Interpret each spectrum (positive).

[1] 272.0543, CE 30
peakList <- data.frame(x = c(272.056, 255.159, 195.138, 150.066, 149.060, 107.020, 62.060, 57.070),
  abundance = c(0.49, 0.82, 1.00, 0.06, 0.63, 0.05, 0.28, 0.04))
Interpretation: Composition C10H19KNOS2+; not identified further. This ion alone may not settle the call. Some main peaks are unassigned, so the spectrum may be mixed. Eluted at 62 s.

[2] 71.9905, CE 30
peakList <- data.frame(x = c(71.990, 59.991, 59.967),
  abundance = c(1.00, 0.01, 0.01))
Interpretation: Composition C2H2NS+; not identified further. May be an in-source fragment. Eluted at 67 s.

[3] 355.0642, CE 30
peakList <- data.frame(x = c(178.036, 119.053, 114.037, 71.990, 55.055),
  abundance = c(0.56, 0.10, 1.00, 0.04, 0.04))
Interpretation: Possibly a dimer of the ion at 178.036. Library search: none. Ranked ion formulas (unconfirmed): C11H19N2O7S2+ (score 0.14, explains 100%). Eluted at 66 s.

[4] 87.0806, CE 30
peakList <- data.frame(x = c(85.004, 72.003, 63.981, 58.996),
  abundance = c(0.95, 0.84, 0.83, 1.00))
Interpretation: Composition C5H11O+; not identified further. May be an in-source fragment. Eluted at 64 s.

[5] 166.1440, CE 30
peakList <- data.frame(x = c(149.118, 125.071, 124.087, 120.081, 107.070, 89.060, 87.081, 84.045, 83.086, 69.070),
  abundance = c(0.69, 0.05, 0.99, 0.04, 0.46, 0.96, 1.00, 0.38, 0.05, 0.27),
  ion = c("C7H17O3+ (loss of NH3)", NA, NA, NA, "C4H11O3+ (loss of C3H9N)", "C4H9O2+ (loss of C3H11NO)", "C5H11O+ (loss of C2H9NO2)", NA, "C6H11+ (loss of CH9NO3)", "C5H9+ (loss of C2H11NO3)"))
Interpretation: Tentatively 2-(2-propoxyethoxy)ethanol, CCCOCCOCCO (C7H16O3, [M+NH4]+). Likely class: Organooxygen compounds. Eluted at 63 s.
Chance of each structure for C7H16O3 [M+NH4]+: 2-(2-propoxyethoxy)ethanol, CCCOCCOCCO: 0.68; something else: 0.32

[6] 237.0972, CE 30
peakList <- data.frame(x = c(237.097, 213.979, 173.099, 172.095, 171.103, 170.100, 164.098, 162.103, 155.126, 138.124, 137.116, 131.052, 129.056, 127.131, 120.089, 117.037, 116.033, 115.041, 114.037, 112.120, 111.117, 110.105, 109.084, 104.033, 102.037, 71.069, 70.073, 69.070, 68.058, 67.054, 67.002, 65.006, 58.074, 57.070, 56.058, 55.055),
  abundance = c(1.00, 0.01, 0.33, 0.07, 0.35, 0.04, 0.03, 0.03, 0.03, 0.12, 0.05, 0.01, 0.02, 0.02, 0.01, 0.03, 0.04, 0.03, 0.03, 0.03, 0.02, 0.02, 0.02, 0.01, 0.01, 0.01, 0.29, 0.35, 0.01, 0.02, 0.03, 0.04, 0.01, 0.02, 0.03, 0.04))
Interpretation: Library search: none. No formula scored well. Low-mass fragments fit 162.103 C9H12N3+, 69.070 C5H9+, 67.054 C5H7+, 57.070 C4H9+, 55.055 C4H7+. Eluted at 62 s.

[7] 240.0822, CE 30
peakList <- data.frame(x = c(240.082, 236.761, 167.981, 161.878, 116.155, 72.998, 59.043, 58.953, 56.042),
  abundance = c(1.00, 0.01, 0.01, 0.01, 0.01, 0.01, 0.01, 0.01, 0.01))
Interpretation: Composition C10H19KNOS+; not identified further. This ion alone may not settle the call. Eluted at 65 s.

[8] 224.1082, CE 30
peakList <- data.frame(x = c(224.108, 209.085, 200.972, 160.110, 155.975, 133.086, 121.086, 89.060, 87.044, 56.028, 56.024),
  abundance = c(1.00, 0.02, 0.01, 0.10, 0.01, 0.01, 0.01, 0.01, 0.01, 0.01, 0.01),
  ion = c("C10H19NNaOS+ (precursor)", NA, NA, "C9H15NNa+ (loss of CH4OS)", NA, NA, NA, NA, NA, NA, NA))
Interpretation: Tentatively 9-methanesulfinylnonanenitrile, C[S+]([O-])CCCCCCCCC#N (C10H19NOS, [M+Na]+). Eluted at 65 s.
Chance of each structure for C10H19NOS [M+Na]+: 9-methanesulfinylnonanenitrile, C[S+]([O-])CCCCCCCCC#N: 0.65; something else: 0.35

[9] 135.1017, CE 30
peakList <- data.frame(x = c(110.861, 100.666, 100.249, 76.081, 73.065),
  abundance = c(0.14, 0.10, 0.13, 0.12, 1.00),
  ion = c(NA, NA, NA, NA, "C4H9O+ (loss of C2H6O2)"))
Interpretation: C6H15O3+; most likely C6H14O3 as [M+H]+. No structure assigned. Likely class: Organooxygen compounds. Eluted at 66 s.
Chance of each structure for C6H14O3 [M+H]+: 2-(2-Ethoxyethoxy)ethanol, CCOCCOCCO: 0.34; something else: 0.66

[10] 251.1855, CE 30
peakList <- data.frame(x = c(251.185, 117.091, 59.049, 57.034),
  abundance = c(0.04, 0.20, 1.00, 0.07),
  ion = c("C12H27O5+ (precursor)", "C6H13O2+", "C3H7O+", "C3H5O+"))
Interpretation: Tentatively Tetrapropylene glycol, CC(O)COC(C)COC(C)COC(C)CO (C12H26O5, [M+H]+). Eluted at 65 s.
Chance of each structure for C12H26O5 [M+H]+: Tetrapropylene glycol, CC(O)COC(C)COC(C)COC(C)CO: 0.54; CC(O)COCC(C)OC(C)COCC(C)O: 0.07; 1-[2-[2-(2-hydroxypropoxy)propoxy]propoxy]propan-2-ol, CC(O)COCC(C)OCC(C)OCC(C)O: 0.06; 3-[3-[3-(3-hydroxypropoxy)propoxy]propoxy]propan-1-ol, OCCCOCCCOCCCOCCCO: 0.04; something else: 0.29

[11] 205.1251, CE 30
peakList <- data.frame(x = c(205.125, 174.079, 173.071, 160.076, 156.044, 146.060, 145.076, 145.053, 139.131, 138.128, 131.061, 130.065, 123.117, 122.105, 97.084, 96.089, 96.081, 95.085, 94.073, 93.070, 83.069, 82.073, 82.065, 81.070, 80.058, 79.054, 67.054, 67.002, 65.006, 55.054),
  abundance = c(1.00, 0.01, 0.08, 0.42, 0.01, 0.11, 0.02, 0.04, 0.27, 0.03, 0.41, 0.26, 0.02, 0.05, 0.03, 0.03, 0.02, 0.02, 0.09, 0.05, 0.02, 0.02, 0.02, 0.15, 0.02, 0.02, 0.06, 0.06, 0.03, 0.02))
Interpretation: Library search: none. No formula scored well. Eluted at 65 s.

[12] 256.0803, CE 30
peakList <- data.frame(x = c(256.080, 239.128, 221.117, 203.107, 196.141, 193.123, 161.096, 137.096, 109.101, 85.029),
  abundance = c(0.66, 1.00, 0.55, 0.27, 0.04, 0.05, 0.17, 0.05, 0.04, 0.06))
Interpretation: Composition C10H19NNaOS2+; not identified further. This ion alone may not settle the call. Some main peaks are unassigned, so the spectrum may be mixed. The spectrum may be mixed. Eluted at 63 s.

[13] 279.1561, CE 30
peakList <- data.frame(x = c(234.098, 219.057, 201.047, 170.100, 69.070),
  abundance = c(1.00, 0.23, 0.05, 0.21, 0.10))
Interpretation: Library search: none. Ranked ion formulas (unconfirmed): C12H27N2OS2+ (score 0.82, explains 75%). Top candidate: [M+H]+ of C12H26N2OS2. If C12H27N2OS2+: peaks explained: 234.098 C10H20NOS2+, 170.100 C9H16NS+, 69.070 C5H9+. Losses from the precursor: C2H7N to 234.098. Eluted at 62 s.

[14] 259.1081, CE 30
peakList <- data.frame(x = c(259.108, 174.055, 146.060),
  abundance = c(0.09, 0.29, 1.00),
  ion = c("C14H15N2O3+ (precursor)", "C10H8NO2+ (loss of C4H7NO)", "C9H8NO+"))
Interpretation: Tentatively 4-(quinoline-2-carbonylamino)butanoic acid, O=C(O)CCCNC(=O)c1ccc2ccccc2n1 (C14H14N2O3, [M+H]+). Eluted at 63 s.
Chance of each structure for C14H14N2O3 [M+H]+: 4-(quinoline-2-carbonylamino)butanoic acid, O=C(O)CCCNC(=O)c1ccc2ccccc2n1: 0.51; something else: 0.49

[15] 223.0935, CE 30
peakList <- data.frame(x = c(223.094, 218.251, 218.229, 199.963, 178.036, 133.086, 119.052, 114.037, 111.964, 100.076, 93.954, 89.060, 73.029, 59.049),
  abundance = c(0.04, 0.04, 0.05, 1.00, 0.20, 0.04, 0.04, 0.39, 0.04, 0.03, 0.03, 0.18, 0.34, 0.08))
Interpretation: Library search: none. No formula scored well. Losses from the precursor: C2H7N to 178.036. Low-mass fragments fit 89.060 C4H9O2+, 73.029 C3H5O2+, 59.049 C3H7O+. Eluted at 67 s.

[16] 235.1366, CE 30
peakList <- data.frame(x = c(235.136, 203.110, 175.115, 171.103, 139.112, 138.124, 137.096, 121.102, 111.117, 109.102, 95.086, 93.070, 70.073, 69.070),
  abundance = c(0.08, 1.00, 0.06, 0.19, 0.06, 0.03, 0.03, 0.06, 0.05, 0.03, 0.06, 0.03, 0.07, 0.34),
  ion = c("C11H23O3S+ (precursor)", "C10H19O2S+ (loss of CH4O)", "C9H19OS+ (loss of C2H4O2)", NA, "C9H15O+ (loss of C2H8O2S)", NA, NA, "C9H13+", "C8H15+", NA, "C7H11+", NA, NA, "C5H9+"))
Interpretation: C11H23O3S+; most likely C11H22O3S as [M+H]+. No structure assigned. Eluted at 64 s.
Chance of each structure for C11H22O3S [M+H]+: COC(=O)CCCCCCCC[S+](C)[O-] (in silico): 0.19; something else: 0.81

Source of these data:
Sample origin: Arabidopsis thaliana
Acquired on: Thermo Q Exactive HF hybrid Orbitrap
Sample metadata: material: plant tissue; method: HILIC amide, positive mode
Study: Arabidopsis Nit1 knockout metabolomics
Repository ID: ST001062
